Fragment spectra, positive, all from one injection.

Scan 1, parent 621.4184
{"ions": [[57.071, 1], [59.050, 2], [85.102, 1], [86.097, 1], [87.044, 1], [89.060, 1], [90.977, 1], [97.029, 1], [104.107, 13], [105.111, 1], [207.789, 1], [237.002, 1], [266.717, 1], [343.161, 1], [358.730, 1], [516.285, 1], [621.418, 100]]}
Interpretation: Composition C30H62NaO11+; not identified further. Another ion of the same compound would help confirm this. It comes off at 35.5 min.

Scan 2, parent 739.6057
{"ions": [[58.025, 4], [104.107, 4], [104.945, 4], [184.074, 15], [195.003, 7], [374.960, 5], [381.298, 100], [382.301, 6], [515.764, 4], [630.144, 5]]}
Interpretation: Probably MG 18:0, C21H42O4, as [2M+Na]+. Another ion of the same compound would help confirm this. Confidence 0.88. It comes off at 35.0 min.
Peak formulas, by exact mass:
- 184.074: C9H12O4+•
- 381.298: C21H42NaO4+

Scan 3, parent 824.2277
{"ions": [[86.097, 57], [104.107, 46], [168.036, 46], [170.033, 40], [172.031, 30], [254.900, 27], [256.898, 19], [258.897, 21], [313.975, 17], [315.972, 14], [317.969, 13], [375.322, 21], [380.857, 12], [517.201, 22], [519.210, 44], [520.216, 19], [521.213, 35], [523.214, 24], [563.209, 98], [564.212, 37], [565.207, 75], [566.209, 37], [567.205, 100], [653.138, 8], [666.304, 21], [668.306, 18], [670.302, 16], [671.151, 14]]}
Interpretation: Small ions: 104.107 C5H14NO+, 86.097 C5H12N+. Formula: undetermined. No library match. It comes off at 35.7 min.

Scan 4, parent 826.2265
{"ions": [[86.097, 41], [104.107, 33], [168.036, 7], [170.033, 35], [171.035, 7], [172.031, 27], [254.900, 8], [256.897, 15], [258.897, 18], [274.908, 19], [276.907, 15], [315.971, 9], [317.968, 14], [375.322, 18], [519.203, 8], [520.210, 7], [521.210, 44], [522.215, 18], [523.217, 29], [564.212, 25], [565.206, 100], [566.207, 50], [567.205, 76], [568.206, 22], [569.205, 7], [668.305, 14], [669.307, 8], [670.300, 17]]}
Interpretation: Small ions: 104.107 C5H14NO+, 86.097 C5H12N+. Formula: undetermined. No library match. It comes off at 35.6 min.

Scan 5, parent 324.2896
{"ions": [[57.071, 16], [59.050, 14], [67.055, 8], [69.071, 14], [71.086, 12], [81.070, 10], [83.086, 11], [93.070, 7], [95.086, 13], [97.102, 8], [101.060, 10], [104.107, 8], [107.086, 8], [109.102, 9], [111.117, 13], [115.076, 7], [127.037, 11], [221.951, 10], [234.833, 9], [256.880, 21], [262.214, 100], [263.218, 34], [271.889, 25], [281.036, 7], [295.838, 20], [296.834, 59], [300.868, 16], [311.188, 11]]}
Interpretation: Ion formula probably C20H38NO2+. It comes off at 34.5 min.

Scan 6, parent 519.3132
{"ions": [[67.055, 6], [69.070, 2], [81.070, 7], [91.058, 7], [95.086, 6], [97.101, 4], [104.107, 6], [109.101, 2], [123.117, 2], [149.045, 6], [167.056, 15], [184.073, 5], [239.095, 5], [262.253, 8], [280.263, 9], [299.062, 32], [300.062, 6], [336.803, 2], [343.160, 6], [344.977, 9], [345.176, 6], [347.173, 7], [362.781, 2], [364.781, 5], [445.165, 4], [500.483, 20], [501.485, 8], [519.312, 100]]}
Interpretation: Likely siloxane background ion. This scan alone may not settle the call. Confidence 0.93. It comes off at 35.3 min.

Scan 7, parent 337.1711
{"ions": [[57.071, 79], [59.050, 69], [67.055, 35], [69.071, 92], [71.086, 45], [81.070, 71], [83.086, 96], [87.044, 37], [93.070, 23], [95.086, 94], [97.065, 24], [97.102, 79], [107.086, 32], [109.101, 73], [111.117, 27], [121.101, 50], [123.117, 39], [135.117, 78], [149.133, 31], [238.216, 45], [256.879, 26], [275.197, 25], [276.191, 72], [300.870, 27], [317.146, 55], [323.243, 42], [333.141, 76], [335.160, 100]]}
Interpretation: Small ions: 135.117 C10H15+, 123.117 C9H15+, 121.101 C9H13+, 111.117 C8H15+, 109.101 C8H13+, 107.086 C8H11+, 97.102 C7H13+, 97.065 C6H9O+, 95.086 C7H11+, 93.070 C7H9+, 87.044 C4H7O2+, 83.086 C6H11+, 81.070 C6H9+, 71.086 C5H11+, 69.071 C5H9+, 67.055 C5H7+. Formula: undetermined. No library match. It comes off at 36.1 min.

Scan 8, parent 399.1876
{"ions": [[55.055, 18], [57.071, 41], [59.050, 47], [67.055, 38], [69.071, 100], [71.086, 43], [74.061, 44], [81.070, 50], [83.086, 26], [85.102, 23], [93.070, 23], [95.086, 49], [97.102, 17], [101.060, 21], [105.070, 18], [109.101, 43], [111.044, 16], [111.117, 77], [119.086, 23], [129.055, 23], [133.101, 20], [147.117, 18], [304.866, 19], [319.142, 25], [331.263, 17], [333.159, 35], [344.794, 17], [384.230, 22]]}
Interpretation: Small ions: 147.117 C11H15+, 133.101 C10H13+, 129.055 C6H9O3+, 119.086 C9H11+, 111.117 C8H15+, 111.044 C6H7O2+, 109.101 C8H13+, 105.070 C8H9+, 101.060 C5H9O2+, 97.102 C7H13+, 95.086 C7H11+, 93.070 C7H9+, 85.102 C6H13+, 83.086 C6H11+, 81.070 C6H9+, 74.061 C3H8NO+, 71.086 C5H11+, 69.071 C5H9+, 67.055 C5H7+. Formula: undetermined. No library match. It comes off at 35.1 min.

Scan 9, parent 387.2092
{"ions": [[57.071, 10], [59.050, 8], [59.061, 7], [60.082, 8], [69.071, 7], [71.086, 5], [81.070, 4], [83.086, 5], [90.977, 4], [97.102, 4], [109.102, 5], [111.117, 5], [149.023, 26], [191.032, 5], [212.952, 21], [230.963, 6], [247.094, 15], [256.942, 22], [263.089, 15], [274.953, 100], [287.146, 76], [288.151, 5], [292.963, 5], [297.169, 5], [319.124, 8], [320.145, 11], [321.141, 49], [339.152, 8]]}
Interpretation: Small ions: 149.023 C8H5O3+, 71.086 C5H11+, 69.071 C5H9+. Formula: undetermined. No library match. It comes off at 34.7 min.

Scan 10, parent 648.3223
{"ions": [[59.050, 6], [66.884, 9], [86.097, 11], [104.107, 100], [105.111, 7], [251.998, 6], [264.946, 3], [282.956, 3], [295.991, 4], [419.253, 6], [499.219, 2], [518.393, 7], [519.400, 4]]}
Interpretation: Small ions: 104.107 C5H14NO+, 86.097 C5H12N+. Formula: undetermined. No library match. It comes off at 35.5 min.

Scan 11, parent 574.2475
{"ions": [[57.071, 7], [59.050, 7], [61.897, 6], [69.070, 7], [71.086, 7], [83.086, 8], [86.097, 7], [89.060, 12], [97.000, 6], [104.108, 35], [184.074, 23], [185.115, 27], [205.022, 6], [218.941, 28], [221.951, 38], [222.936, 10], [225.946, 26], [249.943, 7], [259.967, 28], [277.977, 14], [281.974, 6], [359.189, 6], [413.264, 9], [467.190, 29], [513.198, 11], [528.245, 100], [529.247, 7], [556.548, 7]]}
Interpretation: Mass differences fit CH2O2 to 528.245. Small ions: 104.108 C5H14NO+, 89.060 C4H9O2+, 86.097 C5H12N+, 83.086 C6H11+, 71.086 C5H11+, 69.070 C5H9+, 59.050 C3H7O+, 57.071 C4H9+. Formula: undetermined. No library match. It comes off at 35.9 min.

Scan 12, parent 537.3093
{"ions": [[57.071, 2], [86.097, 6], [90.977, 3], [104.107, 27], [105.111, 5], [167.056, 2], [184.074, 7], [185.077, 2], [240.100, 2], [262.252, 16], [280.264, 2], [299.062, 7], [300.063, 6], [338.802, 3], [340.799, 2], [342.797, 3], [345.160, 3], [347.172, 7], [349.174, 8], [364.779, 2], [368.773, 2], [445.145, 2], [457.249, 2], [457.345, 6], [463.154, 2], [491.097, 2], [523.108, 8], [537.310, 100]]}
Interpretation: Mass differences fit HPO3 to 457.345. Small ions: 104.107 C5H14NO+, 86.097 C5H12N+, 57.071 C4H9+. Formula: undetermined. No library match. It comes off at 35.1 min.

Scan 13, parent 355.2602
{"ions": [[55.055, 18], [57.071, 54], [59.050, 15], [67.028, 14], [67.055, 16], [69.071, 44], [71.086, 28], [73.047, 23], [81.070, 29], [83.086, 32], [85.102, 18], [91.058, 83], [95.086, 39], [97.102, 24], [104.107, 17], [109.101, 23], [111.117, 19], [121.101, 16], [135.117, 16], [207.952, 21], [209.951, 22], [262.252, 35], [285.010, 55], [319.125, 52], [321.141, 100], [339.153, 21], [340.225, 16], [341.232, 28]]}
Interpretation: Small ions: 135.117 C10H15+, 121.101 C9H13+, 111.117 C8H15+, 109.101 C8H13+, 104.107 C5H14NO+, 97.102 C7H13+, 95.086 C7H11+, 85.102 C6H13+, 83.086 C6H11+, 81.070 C6H9+, 71.086 C5H11+, 69.071 C5H9+, 67.055 C5H7+. Formula: undetermined. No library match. It comes off at 35.0 min.

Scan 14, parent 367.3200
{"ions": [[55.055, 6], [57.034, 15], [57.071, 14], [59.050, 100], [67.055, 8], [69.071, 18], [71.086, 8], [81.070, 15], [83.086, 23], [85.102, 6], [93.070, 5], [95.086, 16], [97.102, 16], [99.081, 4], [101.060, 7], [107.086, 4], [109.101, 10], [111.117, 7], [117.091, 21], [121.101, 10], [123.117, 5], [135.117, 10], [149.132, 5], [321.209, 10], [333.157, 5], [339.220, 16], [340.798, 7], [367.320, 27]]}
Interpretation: A weak lead: MG 20:1, C23H44O4, [M+H-H2O]+. Confidence 0.54. It comes off at 35.6 min.
Peak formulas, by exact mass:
- 55.055: C4H7+
- 57.034: C3H5O+
- 57.071: C4H9+
- 59.050: C3H7O+
- 67.055: C5H7+
- 69.071: C5H9+
- 71.086: C5H11+
- 81.070: C6H9+
- 83.086: C6H11+
- 85.102: C6H13+
- 93.070: C7H9+
- 95.086: C7H11+
- 97.102: C7H13+
- 101.060: C5H9O2+
- 107.086: C8H11+
- 109.101: C8H13+
- 111.117: C8H15+
- 117.091: C6H13O2+
- 121.101: C9H13+
- 123.117: C9H15+
- 135.117: C10H15+
- 149.132: C11H17+
- 367.320: C23H43O3+ (precursor)

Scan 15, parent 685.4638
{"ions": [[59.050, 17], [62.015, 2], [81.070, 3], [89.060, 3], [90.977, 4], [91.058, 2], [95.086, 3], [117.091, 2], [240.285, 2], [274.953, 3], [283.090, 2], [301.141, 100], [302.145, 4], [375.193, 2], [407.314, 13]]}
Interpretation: Small ions: 59.050 C3H7O+. Ranked ion formulas (unconfirmed): C36H65N2O10+ (score 0.09, explains 82%). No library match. It comes off at 36.1 min.

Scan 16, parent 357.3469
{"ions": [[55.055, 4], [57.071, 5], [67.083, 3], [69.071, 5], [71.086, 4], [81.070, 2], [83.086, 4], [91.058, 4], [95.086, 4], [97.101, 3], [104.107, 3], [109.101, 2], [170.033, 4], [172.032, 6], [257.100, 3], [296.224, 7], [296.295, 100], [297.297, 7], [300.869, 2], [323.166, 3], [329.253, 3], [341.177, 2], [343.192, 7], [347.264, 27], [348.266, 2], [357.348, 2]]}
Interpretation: Ion formula probably C21H45N2O2+. Confidence 0.65. It comes off at 36.0 min.
Peak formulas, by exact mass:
- 57.071: C4H9+
- 69.071: C5H9+
- 83.086: C6H11+
- 296.295: C19H38NO+ (loss of C2H7NO)
- 357.348: C21H45N2O2+ (precursor)
Ranked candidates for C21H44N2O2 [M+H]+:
- 24% 3-(hexadecanoylamino)-N,N-dimethylpropan-1-amine oxide, CCCCCCCCCCCCCCCC(=O)NCCC[N+](C)(C)[O-]
- 76% something else

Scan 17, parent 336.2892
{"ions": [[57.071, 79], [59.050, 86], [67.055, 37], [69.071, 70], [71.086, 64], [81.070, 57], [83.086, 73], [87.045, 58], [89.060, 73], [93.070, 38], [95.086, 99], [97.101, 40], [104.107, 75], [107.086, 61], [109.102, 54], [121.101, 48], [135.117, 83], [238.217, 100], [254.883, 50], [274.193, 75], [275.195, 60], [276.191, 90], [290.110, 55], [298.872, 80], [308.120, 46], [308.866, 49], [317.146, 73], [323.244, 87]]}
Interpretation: Ion formula probably C21H38NO2+. Confidence 0.58. It comes off at 35.6 min.
Peak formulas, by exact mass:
- 57.071: C4H9+
- 59.050: C3H7O+
- 67.055: C5H7+
- 69.071: C5H9+
- 71.086: C5H11+
- 81.070: C6H9+
- 83.086: C6H11+
- 87.045: C4H7O2+
- 93.070: C7H9+
- 95.086: C7H11+
- 97.101: C7H13+
- 107.086: C8H11+
- 109.102: C8H13+
- 121.101: C9H13+
- 135.117: C10H15+
- 238.217: C15H28NO+ (loss of C6H10O)

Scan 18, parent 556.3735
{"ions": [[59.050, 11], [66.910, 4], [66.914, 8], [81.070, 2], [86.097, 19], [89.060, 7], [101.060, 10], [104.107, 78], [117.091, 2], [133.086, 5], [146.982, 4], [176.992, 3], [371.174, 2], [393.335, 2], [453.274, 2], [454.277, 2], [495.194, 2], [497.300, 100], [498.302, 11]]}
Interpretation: Probably LPC O-20:2, C28H56NO6P, as [M+Na]+. Confidence 0.80. It comes off at 35.1 min.
Peak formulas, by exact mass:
- 59.050: C3H7O+
- 86.097: C5H12N+
- 101.060: C5H9O2+
- 104.107: C5H14NO+
- 146.982: C2H5NaO4P+
- 497.300: C25H47NaO6P+ (loss of C3H9N)

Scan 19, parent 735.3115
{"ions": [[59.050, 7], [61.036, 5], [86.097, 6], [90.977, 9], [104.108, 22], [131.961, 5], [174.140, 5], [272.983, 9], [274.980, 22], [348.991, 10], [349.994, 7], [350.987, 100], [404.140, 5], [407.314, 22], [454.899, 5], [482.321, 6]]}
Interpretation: Small ions: 104.108 C5H14NO+, 86.097 C5H12N+. Formula: undetermined. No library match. It comes off at 35.6 min.

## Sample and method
Organism: Bathymodiolus puteoserpentis
MS platform: Q Exactive
Preparation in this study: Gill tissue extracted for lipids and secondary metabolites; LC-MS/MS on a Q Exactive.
Material: gill tissue
Project: Bathymodiolus comp
Tags: metabolomics
